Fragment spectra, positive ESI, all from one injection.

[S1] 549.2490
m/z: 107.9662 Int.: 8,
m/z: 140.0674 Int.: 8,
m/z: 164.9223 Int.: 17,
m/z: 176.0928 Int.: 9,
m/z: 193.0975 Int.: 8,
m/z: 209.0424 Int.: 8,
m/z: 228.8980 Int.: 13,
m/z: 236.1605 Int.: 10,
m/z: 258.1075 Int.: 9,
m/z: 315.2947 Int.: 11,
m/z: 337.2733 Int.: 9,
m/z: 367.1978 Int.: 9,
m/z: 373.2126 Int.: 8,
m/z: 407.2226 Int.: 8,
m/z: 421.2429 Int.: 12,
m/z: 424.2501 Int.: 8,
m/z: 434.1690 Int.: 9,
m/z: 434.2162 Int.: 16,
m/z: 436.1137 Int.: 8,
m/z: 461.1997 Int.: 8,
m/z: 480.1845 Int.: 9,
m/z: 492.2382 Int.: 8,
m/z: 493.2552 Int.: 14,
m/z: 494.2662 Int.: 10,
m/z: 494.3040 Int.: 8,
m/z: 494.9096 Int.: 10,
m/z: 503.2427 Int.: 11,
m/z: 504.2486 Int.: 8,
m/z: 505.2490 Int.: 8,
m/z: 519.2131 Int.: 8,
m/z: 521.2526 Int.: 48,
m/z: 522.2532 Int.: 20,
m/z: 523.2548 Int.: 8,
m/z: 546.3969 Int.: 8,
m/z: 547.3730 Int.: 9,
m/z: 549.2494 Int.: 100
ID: Mass differences fit CO to 521.2526, CH2O2 to 503.2427. Retention 459 s.

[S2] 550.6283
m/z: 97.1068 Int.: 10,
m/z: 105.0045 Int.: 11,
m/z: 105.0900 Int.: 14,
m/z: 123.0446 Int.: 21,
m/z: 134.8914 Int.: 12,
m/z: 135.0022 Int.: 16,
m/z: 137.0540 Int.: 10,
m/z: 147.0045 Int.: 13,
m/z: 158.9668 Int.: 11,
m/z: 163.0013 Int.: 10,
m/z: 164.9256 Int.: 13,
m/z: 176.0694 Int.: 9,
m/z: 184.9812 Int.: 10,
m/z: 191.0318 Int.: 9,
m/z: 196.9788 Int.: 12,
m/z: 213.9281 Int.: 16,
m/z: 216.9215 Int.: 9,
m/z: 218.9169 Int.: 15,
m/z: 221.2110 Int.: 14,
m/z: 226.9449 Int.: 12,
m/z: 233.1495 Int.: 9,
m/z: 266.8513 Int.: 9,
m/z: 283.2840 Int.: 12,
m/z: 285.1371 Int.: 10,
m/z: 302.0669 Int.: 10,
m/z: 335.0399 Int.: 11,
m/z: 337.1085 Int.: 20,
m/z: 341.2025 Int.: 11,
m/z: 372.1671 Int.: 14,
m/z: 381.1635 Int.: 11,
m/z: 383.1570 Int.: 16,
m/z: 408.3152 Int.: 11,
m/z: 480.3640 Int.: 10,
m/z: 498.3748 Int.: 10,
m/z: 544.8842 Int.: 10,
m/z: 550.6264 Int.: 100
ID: Ion formula probably C38H80N+. Much of the strong signal is not assigned to this ion. Retention 669 s.

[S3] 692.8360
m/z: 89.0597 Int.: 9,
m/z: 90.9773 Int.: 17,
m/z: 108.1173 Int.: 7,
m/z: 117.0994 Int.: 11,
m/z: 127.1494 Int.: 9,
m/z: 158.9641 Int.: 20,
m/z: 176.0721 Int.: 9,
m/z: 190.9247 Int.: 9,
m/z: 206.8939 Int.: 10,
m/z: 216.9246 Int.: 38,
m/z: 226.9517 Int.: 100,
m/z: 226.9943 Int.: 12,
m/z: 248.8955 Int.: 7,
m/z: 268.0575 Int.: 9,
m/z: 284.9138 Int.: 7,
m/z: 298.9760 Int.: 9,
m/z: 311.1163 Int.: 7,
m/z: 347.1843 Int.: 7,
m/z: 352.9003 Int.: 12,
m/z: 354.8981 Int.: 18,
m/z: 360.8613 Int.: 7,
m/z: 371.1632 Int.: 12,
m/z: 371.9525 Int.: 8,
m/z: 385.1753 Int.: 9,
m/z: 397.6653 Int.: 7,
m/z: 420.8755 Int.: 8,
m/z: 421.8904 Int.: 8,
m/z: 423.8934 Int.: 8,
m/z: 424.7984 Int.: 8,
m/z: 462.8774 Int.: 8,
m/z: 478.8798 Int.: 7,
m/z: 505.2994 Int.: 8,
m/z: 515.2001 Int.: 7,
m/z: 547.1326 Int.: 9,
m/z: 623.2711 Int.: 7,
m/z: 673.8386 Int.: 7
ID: Fragments with one fitting formula: 127.1494 C9H19+, 89.0597 C4H9O2+. Retention 787 s.

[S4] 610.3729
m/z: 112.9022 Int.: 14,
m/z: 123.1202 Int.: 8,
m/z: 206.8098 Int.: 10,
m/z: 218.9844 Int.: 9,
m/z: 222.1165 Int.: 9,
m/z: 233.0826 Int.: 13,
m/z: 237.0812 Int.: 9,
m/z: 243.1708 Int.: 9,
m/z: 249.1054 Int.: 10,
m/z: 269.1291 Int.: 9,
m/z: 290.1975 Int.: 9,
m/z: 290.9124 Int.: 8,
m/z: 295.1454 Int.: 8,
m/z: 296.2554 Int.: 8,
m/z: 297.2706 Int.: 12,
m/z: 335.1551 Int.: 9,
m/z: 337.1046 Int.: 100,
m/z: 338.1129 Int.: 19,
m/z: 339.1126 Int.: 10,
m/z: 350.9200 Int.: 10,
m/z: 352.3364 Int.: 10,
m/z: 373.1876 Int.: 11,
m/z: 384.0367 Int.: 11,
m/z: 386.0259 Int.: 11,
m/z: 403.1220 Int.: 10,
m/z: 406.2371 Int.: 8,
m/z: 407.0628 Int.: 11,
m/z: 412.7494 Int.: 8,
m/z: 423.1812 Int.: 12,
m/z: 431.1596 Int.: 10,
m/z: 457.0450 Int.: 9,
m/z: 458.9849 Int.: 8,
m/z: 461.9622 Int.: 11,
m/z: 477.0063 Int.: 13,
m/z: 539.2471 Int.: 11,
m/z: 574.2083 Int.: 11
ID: Formula candidates: C29H57NO10P+ (score 0.15, explains 42%). Retention 298 s.

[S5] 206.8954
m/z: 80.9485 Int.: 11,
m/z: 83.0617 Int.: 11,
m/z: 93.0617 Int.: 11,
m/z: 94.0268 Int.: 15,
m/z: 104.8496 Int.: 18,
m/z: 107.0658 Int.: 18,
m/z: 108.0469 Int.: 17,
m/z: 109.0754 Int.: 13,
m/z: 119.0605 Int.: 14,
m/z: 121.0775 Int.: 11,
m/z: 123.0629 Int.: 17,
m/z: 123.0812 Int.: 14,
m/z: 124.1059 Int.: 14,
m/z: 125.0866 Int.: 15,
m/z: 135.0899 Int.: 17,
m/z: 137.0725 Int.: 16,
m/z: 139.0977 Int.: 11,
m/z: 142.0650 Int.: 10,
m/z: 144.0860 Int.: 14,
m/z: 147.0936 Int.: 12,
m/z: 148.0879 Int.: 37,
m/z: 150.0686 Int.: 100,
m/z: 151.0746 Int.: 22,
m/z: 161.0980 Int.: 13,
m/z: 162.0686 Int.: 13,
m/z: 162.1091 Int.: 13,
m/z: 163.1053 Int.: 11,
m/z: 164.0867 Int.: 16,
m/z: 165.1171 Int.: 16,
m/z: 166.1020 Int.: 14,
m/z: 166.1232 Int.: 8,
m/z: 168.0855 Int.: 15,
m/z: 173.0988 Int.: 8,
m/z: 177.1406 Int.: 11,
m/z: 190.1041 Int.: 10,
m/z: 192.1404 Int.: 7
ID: Ion formula probably C5HBrKN2+. Much of the strong signal is not assigned to this ion. Retention 772 s.

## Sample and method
Organism: Porites
Instrument: maXis
Study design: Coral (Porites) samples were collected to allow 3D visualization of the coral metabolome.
Run details: material: coral tissue
Dataset: 3D Coral Metabolomics
MassIVE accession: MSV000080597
